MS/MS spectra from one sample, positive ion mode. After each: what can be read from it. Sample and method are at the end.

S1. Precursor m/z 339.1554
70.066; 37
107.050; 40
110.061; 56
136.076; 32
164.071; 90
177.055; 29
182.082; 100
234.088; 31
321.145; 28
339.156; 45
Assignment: C16H23N2O6+; most likely C16H19NO6 as [M+NH4]+. No structure assigned. A better scan would help confirm this. Elutes at 351 s.

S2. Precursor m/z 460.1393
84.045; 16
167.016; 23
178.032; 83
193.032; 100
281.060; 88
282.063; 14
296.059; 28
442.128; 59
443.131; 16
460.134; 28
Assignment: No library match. Tentative formulas, best first: C18H26N3O9S+, score 0.25. Small ions: 84.045 C4H6NO+. Elutes at 345 s.

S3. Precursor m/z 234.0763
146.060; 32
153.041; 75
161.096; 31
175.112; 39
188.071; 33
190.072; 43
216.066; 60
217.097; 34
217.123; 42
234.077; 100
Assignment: Composition C12H12NO4+; not identified further. Another ion of the same compound would help confirm this. Elutes at 346 s.

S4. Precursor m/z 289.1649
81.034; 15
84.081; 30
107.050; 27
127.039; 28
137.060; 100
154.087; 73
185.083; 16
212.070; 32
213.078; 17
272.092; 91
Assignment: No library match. No formula scored well. Small ions: 154.087 C8H12NO2+, 127.039 C6H7O3+, 84.081 C5H10N+, 81.034 C5H5O+. Elutes at 352 s.

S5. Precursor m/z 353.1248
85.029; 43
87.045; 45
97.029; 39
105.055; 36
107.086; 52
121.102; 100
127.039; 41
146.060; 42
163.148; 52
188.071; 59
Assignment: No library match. No formula scored well. Small ions: 146.060 C9H8NO+, 121.102 C9H13+, 107.086 C8H11+, 87.045 C4H7O2+, 85.029 C4H5O2+. Elutes at 349 s.

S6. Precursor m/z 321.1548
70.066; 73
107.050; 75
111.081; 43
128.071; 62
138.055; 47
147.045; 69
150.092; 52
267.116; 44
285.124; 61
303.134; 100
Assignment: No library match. No formula scored well. Small ions: 150.092 C9H12NO+, 138.055 C7H8NO2+, 128.071 C6H10NO2+, 111.081 C7H11O+, 107.050 C7H7O+. Elutes at 349 s.

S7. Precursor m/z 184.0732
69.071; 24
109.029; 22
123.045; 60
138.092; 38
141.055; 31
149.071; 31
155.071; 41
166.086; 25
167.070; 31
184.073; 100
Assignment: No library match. No formula scored well. Small ions: 155.071 C8H11O3+, 141.055 C7H9O3+, 123.045 C7H7O2+, 109.029 C6H5O2+. Elutes at 344 s.

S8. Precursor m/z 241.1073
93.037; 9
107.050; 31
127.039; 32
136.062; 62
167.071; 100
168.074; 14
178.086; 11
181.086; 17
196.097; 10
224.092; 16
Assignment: C12H17O5+; most likely C12H16O5 as [M+H]+. No structure assigned. A better scan would help confirm this. Elutes at 342 s.

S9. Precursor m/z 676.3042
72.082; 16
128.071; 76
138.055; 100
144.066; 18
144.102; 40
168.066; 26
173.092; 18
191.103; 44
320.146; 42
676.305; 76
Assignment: C28H46N5O14+; most likely C28H45N5O14 as [M+H]+. No structure assigned. Elutes at 341 s.
Chance of each structure for C28H45N5O14 [M+H]+: CC(=O)NC1C2OCC(O2)C(O)C1OC(C)C(=O)NC(C(=O)NC(CCC(=O)NC(CCCC(N)C(=O)O)C(=O)O)C(=O)O)C(C)C (in silico), p=0.12; not listed, p=0.88

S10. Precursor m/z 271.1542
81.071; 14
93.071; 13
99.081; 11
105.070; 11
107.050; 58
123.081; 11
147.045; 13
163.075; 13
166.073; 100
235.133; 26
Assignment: Ion formula probably C14H23O5+. Elutes at 351 s.

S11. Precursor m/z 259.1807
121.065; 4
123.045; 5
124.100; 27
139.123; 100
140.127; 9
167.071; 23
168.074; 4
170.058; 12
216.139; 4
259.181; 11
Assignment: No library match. Tentative formulas, best first: C16H23N2O+, score 0.49. Small ions: 139.123 C8H15N2+. Elutes at 344 s.

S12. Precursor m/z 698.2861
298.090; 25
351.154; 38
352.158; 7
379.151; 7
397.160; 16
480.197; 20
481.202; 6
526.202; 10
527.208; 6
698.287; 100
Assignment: Ion formula probably C28H45N5NaO14+. Another ion of the same compound would help confirm this. Elutes at 343 s.

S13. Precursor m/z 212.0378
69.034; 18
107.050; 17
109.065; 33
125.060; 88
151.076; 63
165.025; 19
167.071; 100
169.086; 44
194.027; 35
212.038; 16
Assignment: Ion formula probably C9H10NO3S+. This spectrum alone may not be enough to confirm it. Elutes at 348 s.

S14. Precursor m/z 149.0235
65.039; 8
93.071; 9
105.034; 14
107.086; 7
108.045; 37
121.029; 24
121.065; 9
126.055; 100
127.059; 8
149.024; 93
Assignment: Ion formula probably C8H5O3+. This spectrum alone may not be enough to confirm it. Elutes at 347 s.

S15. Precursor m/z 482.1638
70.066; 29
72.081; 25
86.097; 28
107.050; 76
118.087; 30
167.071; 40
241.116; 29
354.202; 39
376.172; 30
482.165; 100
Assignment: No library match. No formula scored well. Small ions: 118.087 C5H12NO2+, 107.050 C7H7O+, 86.097 C5H12N+, 72.081 C4H10N+, 70.066 C4H8N+. Elutes at 349 s.

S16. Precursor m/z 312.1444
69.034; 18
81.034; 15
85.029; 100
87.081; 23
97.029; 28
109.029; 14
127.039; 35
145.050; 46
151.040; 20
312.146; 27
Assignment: Ion formula probably C15H22NO6+. Elutes at 346 s.

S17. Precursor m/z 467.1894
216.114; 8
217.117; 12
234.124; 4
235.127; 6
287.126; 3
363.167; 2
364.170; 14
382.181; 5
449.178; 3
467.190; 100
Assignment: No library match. No formula scored well. Elutes at 348 s.

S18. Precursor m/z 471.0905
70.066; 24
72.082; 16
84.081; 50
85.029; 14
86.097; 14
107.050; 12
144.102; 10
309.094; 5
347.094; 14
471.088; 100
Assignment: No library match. No formula scored well. Small ions: 107.050 C7H7O+, 86.097 C5H12N+, 85.029 C4H5O2+, 84.081 C5H10N+, 72.082 C4H10N+. Elutes at 345 s.

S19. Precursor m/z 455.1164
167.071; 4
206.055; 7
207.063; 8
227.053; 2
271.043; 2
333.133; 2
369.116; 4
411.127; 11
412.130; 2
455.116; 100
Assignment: C18H24NaO12+; most likely C18H24O12 as [M+Na]+. No structure assigned. Elutes at 344 s.
Chance of each structure for C18H24O12 [M+Na]+: COc1cc(CO)cc(OC)c1OC1OC(COC(=O)CC(=O)O)C(O)C(O)C1O (in silico), p=0.11; not listed, p=0.89

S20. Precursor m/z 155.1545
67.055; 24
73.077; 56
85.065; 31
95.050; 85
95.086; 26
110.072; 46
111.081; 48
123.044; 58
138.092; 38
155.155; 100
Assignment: Ion formula probably C9H19N2+. This spectrum alone may not be enough to confirm it. Some main peaks are unassigned, so the spectrum may be mixed. Elutes at 343 s.

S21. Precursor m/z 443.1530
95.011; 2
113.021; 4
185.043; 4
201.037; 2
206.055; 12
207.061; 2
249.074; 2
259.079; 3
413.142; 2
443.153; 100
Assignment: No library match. No formula scored well. Elutes at 342 s.

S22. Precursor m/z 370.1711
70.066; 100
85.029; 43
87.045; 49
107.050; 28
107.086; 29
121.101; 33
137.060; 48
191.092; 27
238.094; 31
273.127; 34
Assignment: Ion formula probably C14H28NO10+. A better scan would help confirm this. Elutes at 350 s.

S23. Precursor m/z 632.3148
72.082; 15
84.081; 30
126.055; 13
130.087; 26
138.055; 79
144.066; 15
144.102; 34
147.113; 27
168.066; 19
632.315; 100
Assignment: Assigned ions: 168.066 C8H10NO3+, 147.113 C6H15N2O2+, 144.102 C7H14NO2+, 138.055 C7H8NO2+, 130.087 C6H12NO2+, 84.081 C5H10N+. C27H46N5O12+; most likely C27H45N5O12 as [M+H]+. No structure assigned. Likely class: Carboxylic acids and derivatives. Elutes at 352 s.

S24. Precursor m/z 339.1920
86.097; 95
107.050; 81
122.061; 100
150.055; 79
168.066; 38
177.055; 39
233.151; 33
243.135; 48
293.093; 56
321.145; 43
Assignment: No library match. Tentative formulas, best first: C17H27N2O5+, score 0.27. Small ions: 168.066 C8H10NO3+, 150.055 C8H8NO2+, 122.061 C7H8NO+, 107.050 C7H7O+, 86.097 C5H12N+. Elutes at 346 s.

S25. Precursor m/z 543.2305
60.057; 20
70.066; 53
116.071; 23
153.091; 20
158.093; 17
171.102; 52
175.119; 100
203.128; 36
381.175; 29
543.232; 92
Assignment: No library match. No formula scored well. Small ions: 171.102 C9H15O3+, 158.093 C6H12N3O2+, 116.071 C5H10NO2+. Elutes at 351 s.

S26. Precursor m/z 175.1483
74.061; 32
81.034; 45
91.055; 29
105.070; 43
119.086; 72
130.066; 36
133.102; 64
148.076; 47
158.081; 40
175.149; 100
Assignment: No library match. No formula scored well. Mass differences fit C3H6 to 133.102, C4H8 to 119.086. Small ions: 133.102 C10H13+, 119.086 C9H11+, 105.070 C8H9+, 91.055 C7H7+. Elutes at 349 s.

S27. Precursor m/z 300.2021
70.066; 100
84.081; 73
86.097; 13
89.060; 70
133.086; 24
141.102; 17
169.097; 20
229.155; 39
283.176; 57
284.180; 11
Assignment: Ion formula probably C12H30NO7+. A better scan would help confirm this. Elutes at 346 s.
Chance of each structure for C12H26O7 [M+NH4]+: Hexaethylene glycol, OCCOCCOCCOCCOCCOCCO, p=0.16; not listed, p=0.84

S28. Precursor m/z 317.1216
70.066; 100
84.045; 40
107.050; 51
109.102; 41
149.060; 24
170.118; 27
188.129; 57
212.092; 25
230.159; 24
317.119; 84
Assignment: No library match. No formula scored well. Small ions: 170.118 C9H16NO2+, 109.102 C8H13+, 107.050 C7H7O+, 84.045 C4H6NO+, 70.066 C4H8N+. Elutes at 344 s.

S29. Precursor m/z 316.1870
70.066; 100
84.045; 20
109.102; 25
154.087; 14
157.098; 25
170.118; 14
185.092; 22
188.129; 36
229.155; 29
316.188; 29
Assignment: [M+H]+ of C14H25N3O5; a weak lead is Ser-Pro-Ile, CCC(C)C(NC(=O)C1CCCN1C(=O)C(N)CO)C(=O)O or something close to it. Elutes at 346 s.

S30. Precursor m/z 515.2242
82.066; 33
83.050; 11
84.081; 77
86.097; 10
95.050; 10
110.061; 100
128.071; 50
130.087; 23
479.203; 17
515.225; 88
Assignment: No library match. Tentative formulas, best first: C23H35N2O11+, score 0.85. Top candidate: [M+H]+ of C23H34N2O11. Assuming C23H35N2O11+: fragment formulas: 128.071 C6H10NO2+, 110.061 C6H8NO+, 84.081 C5H10N+. Elutes at 345 s.

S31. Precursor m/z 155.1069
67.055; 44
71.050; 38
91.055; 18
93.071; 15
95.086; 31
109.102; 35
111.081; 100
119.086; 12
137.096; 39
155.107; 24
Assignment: C9H15O2+; most likely C9H14O2 as [M+H]+. No structure assigned. Elutes at 351 s.

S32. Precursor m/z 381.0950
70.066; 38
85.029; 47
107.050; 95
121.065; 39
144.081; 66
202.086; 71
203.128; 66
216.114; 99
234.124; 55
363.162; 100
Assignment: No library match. No formula scored well. Small ions: 144.081 C10H10N+, 121.065 C8H9O+, 107.050 C7H7O+, 85.029 C4H5O2+. Elutes at 348 s.

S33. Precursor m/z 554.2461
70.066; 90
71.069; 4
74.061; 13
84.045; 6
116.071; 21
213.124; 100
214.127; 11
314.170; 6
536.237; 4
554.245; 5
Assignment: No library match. No formula scored well. Small ions: 116.071 C5H10NO2+, 84.045 C4H6NO+, 74.061 C3H8NO+. Elutes at 345 s.

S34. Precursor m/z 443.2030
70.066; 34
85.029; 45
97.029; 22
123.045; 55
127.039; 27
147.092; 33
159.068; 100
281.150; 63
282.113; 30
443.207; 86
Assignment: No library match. Tentative formulas, best first: C20H31N2O9+, score 0.66. Assuming C20H31N2O9+: fragment formulas: 281.150 C14H21N2O4+, 123.045 C7H7O2+, 85.029 C4H5O2+, 70.066 C4H8N+. Mass differences fit C6H10O5 to 281.150. Elutes at 352 s.

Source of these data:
Organism or sample type: Cyrtopodium glutiniferum
Acquired on: Q Exactive Plus
Preparation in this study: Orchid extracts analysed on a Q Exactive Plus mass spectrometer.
Project: Cyrtopodium glutiniferum Atlantic Forest
Repository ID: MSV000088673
